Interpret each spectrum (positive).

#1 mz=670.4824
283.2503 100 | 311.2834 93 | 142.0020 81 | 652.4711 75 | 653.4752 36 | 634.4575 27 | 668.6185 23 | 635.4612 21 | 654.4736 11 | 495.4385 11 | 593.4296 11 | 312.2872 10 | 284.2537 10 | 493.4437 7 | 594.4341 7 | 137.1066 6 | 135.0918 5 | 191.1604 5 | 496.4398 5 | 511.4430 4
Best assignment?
Neutral losses: H2O to 652.4711. Small ions: 135.0918 C8H11N2+. RT 6.3 min.

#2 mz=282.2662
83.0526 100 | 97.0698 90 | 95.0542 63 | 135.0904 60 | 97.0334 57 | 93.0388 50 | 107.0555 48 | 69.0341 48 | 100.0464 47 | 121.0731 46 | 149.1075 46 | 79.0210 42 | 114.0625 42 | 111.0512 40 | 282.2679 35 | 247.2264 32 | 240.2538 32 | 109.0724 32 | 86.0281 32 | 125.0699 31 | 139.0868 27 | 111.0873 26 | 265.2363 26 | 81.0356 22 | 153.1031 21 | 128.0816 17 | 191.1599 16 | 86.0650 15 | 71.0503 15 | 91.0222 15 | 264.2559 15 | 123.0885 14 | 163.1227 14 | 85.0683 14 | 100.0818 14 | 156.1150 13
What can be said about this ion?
Neutral losses: H2O to 264.2559. RT 6.0 min.

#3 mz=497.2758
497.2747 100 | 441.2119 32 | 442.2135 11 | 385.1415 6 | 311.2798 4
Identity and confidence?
Neutral losses: C4H8 to 441.2119. Tentative composition C27H37N4O5+. A better scan would help confirm this. RT 5.8 min.

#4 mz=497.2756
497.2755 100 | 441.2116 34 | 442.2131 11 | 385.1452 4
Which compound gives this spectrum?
Neutral losses: C4H8 to 441.2116. Tentative composition C27H37N4O5+. A better scan would help confirm this. RT 5.9 min.

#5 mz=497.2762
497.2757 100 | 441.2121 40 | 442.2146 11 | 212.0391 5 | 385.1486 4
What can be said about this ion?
Neutral losses: C4H8 to 441.2121. Tentative composition C27H37N4O5+. A better scan would help confirm this. RT 5.8 min.

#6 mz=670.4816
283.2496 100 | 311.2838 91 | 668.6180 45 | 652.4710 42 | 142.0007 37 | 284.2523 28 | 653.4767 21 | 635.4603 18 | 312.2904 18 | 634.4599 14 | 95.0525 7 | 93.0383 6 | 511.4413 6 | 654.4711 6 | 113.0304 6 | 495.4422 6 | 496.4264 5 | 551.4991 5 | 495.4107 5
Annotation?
Neutral losses: H2O to 652.4710, 2 H2O to 634.4599. RT 6.3 min.

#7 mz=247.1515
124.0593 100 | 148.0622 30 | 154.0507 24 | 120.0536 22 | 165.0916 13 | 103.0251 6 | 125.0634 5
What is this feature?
Unassigned. RT 5.9 min.

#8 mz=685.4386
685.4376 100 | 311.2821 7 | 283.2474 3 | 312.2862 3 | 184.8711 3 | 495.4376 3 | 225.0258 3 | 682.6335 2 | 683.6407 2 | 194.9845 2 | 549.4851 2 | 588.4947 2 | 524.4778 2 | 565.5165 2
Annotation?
The ion is C42H63NaO4P+. Another ion of the same compound would help confirm this. RT 7.0 min.

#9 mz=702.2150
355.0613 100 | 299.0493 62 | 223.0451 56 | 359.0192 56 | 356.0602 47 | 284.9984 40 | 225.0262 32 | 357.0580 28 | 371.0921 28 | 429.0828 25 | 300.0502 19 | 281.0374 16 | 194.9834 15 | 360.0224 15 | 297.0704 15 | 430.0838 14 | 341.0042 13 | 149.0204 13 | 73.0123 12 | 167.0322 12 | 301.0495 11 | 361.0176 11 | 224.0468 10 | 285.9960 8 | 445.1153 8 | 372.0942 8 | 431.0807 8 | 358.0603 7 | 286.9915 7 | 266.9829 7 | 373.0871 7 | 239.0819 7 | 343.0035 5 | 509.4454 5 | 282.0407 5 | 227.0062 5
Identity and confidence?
Candidate ion formulas, none certain: C32H36N3O15+ 0.14. RT 6.9 min.

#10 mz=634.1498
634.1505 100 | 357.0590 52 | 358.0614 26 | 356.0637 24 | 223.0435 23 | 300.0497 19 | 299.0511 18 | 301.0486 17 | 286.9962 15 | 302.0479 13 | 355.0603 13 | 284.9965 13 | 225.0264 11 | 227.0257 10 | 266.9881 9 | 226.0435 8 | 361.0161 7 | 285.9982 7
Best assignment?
No annotation. RT 6.6 min.

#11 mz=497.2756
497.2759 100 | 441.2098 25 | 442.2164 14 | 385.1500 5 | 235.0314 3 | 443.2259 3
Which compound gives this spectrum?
Tentative composition C27H37N4O5+. A better scan would help confirm this. RT 5.9 min.

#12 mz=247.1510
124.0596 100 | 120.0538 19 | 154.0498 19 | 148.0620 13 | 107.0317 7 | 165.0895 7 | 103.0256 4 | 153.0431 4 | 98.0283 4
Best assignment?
Not annotated. RT 6.1 min.

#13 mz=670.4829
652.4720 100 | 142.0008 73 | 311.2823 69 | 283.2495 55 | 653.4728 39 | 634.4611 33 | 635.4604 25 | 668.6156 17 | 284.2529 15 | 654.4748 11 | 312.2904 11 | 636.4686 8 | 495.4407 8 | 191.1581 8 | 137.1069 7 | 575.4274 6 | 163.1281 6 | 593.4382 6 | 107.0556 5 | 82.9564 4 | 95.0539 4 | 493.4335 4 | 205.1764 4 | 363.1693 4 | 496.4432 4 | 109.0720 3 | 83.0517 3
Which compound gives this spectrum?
Neutral losses: H2O to 652.4720, 2 H2O to 634.4611. Small ions: 137.1069 C8H13N2+. RT 6.2 min.

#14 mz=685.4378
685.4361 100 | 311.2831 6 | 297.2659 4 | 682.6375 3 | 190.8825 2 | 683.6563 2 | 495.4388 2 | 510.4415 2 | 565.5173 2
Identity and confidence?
Tentative composition C37H67O7P2+. A better scan would help confirm this. RT 7.1 min.

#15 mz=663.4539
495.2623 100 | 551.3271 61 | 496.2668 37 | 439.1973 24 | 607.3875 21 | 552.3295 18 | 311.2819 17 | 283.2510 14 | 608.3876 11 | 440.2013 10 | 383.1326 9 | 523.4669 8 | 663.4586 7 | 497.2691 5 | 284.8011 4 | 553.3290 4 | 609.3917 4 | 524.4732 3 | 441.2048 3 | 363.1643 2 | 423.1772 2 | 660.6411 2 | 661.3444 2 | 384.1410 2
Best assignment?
The ion is C42H64O4P+. A better scan would help confirm this. RT 7.2 min.

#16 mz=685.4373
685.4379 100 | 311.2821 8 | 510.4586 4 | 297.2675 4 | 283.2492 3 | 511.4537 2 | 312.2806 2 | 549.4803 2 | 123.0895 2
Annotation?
Tentative composition C37H67O7P2+. A better scan would help confirm this. RT 7.1 min.

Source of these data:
Organism: Roseomonas sp.
Mass spectrometer: impact HD
Sample: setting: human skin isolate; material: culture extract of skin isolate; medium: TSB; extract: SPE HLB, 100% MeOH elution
Study: Human Skin Microbiome Isolates
